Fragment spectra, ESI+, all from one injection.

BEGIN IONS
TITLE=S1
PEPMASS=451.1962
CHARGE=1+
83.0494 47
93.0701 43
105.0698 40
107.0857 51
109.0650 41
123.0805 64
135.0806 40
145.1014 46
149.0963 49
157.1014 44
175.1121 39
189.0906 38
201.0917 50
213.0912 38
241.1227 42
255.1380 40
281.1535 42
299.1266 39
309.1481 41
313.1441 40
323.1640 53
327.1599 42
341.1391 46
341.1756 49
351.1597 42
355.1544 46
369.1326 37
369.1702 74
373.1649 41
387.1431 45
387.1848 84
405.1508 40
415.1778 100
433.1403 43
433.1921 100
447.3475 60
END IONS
Ion formula probably C23H31O9+. This scan alone may not settle the call. Estimated probability 0.83. RT = 5.6 min.
Peaks: 83.0494 C5H7O+; 93.0701 C7H9+; 105.0698 C8H9+; 107.0857 C8H11+; 109.0650 C7H9O+; 123.0805 C8H11O+; 135.0806 C9H11O+; 145.1014 C11H13+; 149.0963 C10H13O+; 157.1014 C12H13+; 175.1121 C12H15O+; 189.0906 C12H13O2+; 201.0917 C13H13O2+; 213.0912 C14H13O2+; 241.1227 C16H17O2+; 255.1380 C17H19O2+ (loss of C6H12O7); 281.1535 C19H21O2+ (loss of C4H10O7); 309.1481 C20H21O3+ (loss of C3H10O6); 313.1441 C19H21O4+ (loss of C4H10O5); 323.1640 C21H23O3+ (loss of C2H8O6); 327.1599 C20H23O4+ (loss of C3H8O5); 341.1391 C20H21O5+ (loss of C3H10O4); 341.1756 C21H25O4+ (loss of C2H6O5); 351.1597 C22H23O4+ (loss of CH8O5); 355.1544 C21H23O5+ (loss of C2H8O4); 369.1326 C21H21O6+ (loss of C2H10O3); 369.1702 C22H25O5+ (loss of CH6O4); 373.1649 C21H25O6+ (loss of C2H6O3); 387.1431 C21H23O7+ (loss of C2H8O2)

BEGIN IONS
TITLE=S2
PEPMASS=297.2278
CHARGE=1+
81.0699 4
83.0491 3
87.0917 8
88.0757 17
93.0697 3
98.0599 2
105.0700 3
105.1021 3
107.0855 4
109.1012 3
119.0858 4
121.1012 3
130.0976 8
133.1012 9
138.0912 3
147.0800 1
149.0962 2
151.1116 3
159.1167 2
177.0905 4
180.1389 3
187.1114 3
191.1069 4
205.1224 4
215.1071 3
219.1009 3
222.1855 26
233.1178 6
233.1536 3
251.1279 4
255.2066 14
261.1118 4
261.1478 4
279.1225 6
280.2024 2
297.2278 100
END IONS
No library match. Tentative formulas, best first: C15H29N4O2+ (63% of fragment height). Small ions: 138.0912 C8H12NO+, 130.0976 C5H12N3O+, 105.1021 C4H13N2O+, 98.0599 C5H8NO+, 93.0697 C7H9+, 88.0757 C4H10NO+, 87.0917 C4H11N2+, 83.0491 C5H7O+, 81.0699 C6H9+. RT = 6.2 min

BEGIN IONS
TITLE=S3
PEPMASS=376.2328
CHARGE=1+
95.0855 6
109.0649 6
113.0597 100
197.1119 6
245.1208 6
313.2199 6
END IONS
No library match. Tentative formulas, best first: C18H34NO7+ (67% of fragment height). Small ions: 113.0597 C6H9O2+, 109.0649 C7H9O+, 95.0855 C7H11+. RT = 8.6 min

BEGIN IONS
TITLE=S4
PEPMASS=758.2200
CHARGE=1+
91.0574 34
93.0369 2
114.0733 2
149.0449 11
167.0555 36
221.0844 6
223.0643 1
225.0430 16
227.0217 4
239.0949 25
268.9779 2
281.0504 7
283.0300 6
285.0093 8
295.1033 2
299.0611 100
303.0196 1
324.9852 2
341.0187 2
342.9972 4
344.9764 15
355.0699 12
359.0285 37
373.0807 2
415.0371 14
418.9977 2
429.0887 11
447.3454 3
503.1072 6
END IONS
Reads as siloxane background ion. Estimated probability 0.95. RT = 11.0 min

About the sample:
Source given for the study: environmental samples
Mass spectrometer: Q Exactive
Preparation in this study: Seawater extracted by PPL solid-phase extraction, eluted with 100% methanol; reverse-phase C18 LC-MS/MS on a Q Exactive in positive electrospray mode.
Material: seawater dissolved organic matter
Method: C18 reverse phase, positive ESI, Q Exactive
Latitude and longitude as deposited: 34.85 N, 121.56 W
Extract: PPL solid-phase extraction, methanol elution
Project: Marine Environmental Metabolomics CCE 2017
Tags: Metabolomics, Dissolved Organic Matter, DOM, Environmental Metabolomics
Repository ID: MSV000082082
